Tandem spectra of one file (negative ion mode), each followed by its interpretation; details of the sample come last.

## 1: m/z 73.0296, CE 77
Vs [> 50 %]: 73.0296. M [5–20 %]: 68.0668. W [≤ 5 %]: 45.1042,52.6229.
Ion formula probably C3H5O2-. A better scan would help confirm this. RT 801 s.

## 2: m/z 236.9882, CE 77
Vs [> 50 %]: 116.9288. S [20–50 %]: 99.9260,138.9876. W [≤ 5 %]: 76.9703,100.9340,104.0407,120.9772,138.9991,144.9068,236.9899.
Likely inorganic or metal-containing ion. Confidence 0.80. The spectrum may be mixed. RT 809 s.

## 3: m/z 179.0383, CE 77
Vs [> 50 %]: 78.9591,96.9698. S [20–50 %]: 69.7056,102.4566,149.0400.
Ion formula probably C6H11O4S-. A better scan would help confirm this. Much of the strong signal is not assigned to this ion. RT 801 s.

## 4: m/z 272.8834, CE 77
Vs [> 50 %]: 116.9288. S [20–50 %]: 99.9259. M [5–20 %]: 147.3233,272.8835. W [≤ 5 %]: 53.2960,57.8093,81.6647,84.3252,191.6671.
Likely inorganic or metal-containing ion. A better scan would help confirm this. Confidence 0.78. RT 805 s.

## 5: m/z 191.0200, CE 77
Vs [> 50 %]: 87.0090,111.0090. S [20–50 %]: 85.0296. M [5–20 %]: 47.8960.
Likely Citric acid, O=C(O)CC(O)(CC(=O)O)C(=O)O or a close isomer (C6H8O7, [M-H]-). Likely class: Carboxylic acids and derivatives. Confidence 0.72. RT 807 s.
Candidates for C6H8O7 [M-H]-, with the chance of each: Citric acid, O=C(O)CC(O)(CC(=O)O)C(=O)O (44%); none of these (56%)
Assigned peaks: 85.0296 = C4H5O2-; 87.0090 = C3H3O3-; 111.0090 = C5H3O3- loss of CH4O4

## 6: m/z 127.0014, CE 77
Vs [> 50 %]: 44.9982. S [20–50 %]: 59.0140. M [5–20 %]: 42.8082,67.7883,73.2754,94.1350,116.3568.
Likely salt cluster ion: C3H4O4Na-. Confidence 0.97. RT 801 s.

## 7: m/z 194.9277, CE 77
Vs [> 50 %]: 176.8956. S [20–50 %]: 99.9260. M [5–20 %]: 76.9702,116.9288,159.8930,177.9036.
Likely inorganic or metal-containing ion. Confidence 0.80. The spectrum may be mixed. RT 810 s.

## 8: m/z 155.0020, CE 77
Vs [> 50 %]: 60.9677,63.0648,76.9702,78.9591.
Ion formula probably C3H7O5S-. RT 802 s.

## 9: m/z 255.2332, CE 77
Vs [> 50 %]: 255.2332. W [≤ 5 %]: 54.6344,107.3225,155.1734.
Ion formula probably C16H31O2-. A better scan would help confirm this. RT 805 s.

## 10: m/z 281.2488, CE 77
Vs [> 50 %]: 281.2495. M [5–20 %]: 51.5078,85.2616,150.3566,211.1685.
Ion formula C18H33O2-; adduct and structure open. A better scan would help confirm this. RT 806 s.

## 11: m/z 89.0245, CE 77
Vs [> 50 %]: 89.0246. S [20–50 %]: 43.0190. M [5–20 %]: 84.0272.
Ion formula C3H5O3-; adduct and structure open. A better scan would help confirm this. Confidence 0.98. RT 800 s.
Assigned peaks: 43.0190 = C2H3O- loss of CH2O2; 89.0246 = C3H5O3- (precursor)

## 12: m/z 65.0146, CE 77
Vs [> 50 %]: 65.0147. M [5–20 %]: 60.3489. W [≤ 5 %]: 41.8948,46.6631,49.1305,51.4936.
Ion formula probably C3HN2-. A better scan would help confirm this. RT 807 s.

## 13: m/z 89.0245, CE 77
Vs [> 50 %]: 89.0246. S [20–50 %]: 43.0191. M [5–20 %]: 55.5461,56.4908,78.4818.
Ion formula C3H5O3-; adduct and structure open. A better scan would help confirm this. Confidence 0.98. RT 804 s.
Assigned peaks: 43.0191 = C2H3O- loss of CH2O2; 89.0246 = C3H5O3- (precursor)

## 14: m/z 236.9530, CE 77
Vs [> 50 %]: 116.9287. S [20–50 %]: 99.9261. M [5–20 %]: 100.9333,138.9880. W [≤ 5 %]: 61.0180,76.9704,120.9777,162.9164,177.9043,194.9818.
Likely inorganic or metal-containing ion. A better scan would help confirm this. Confidence 0.78. RT 808 s.

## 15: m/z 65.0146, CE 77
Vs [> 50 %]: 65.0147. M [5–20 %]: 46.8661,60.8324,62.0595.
Ion formula probably C3HN2-. A better scan would help confirm this. RT 803 s.

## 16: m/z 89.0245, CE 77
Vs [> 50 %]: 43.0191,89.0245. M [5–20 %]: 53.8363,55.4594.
Ion formula C3H5O3-; adduct and structure open. A better scan would help confirm this. Confidence 0.98. RT 808 s.
Assigned peaks: 43.0191 = C2H3O- loss of CH2O2; 89.0245 = C3H5O3- (precursor)

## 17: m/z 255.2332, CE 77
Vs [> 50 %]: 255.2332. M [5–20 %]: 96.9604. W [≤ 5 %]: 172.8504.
Ion formula C16H31O2-; adduct and structure open. A better scan would help confirm this. RT 808 s.

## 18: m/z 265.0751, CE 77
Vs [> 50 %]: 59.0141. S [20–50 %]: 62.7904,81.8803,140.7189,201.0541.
Ion formula C10H17O6S-; adduct and structure open. A better scan would help confirm this. Much of the strong signal is not assigned to this ion. RT 806 s.

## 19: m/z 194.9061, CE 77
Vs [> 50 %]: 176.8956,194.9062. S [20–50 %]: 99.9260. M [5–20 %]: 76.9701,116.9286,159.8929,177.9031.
Likely inorganic or metal-containing ion. Confidence 0.80. RT 809 s.

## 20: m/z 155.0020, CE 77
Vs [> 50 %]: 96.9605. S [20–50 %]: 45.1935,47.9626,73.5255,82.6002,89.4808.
C3H7O5S-; most likely C3H8O5S as [M-H]-. No structure assigned. Much of the strong signal is not assigned to this ion. RT 810 s.

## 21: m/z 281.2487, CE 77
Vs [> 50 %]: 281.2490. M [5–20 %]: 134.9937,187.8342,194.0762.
Ion formula C18H33O2-; adduct and structure open. RT 803 s.

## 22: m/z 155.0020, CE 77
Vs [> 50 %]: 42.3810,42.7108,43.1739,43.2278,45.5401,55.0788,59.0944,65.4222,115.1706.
Ion formula C3H7O5S-; adduct and structure open. A better scan would help confirm this. Much of the strong signal is not assigned to this ion. RT 806 s.

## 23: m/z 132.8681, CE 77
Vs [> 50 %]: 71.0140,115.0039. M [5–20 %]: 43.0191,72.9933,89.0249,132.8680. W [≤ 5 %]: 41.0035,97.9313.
No formula scored well. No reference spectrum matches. The spectrum may be mixed. RT 808 s.

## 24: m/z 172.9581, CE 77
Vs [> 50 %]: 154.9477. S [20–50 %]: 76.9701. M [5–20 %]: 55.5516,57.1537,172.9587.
Ion formula probably C2H5O5S2-. A better scan would help confirm this. Confidence 0.87. RT 805 s.
Assigned peaks: 76.9701 = CHO2S- loss of CH4O3S; 154.9477 = C2H3O4S2- loss of H2O; 172.9587 = C2H5O5S2- (precursor)

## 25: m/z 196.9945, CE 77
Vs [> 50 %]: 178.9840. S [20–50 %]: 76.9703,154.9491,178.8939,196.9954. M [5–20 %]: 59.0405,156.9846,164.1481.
Likely inorganic or metal-containing ion. Confidence 0.80. RT 804 s.

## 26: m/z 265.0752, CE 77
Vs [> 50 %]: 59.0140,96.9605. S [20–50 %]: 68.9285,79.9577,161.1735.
Ion formula probably C10H17O6S-. Confidence 0.85. RT 810 s.
Assigned peaks: 59.0140 = C2H3O2-; 96.9605 = HO4S-

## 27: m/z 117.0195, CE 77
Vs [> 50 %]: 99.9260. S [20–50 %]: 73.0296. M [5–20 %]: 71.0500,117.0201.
Ion formula C4H5O4-; adduct and structure open. A better scan would help confirm this. The spectrum may be mixed. RT 808 s.

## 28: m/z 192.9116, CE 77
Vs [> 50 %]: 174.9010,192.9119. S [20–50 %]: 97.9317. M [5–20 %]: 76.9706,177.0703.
Likely inorganic or metal-containing ion. A better scan would help confirm this. Confidence 0.78. RT 808 s.

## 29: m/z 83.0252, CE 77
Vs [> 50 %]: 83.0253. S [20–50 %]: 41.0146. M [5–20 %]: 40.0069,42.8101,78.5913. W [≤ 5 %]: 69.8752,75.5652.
C3H3N2O-; most likely C3H4N2O as [M-H]-. No structure assigned. Confidence 0.98. RT 800 s.
Candidates for C3H4N2O [M-H]-, with the chance of each: N-cyanoacetamide, CC(=O)NC#N (45%); none of these (55%)

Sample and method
Organism or sample type: Escherichia coli
Acquired on: Thermo Orbitrap Exploris 240
Run details: time: 0 h; material: bacterial cell pellet; strain: clinical isolate; treatment: untreated growth control
Dataset: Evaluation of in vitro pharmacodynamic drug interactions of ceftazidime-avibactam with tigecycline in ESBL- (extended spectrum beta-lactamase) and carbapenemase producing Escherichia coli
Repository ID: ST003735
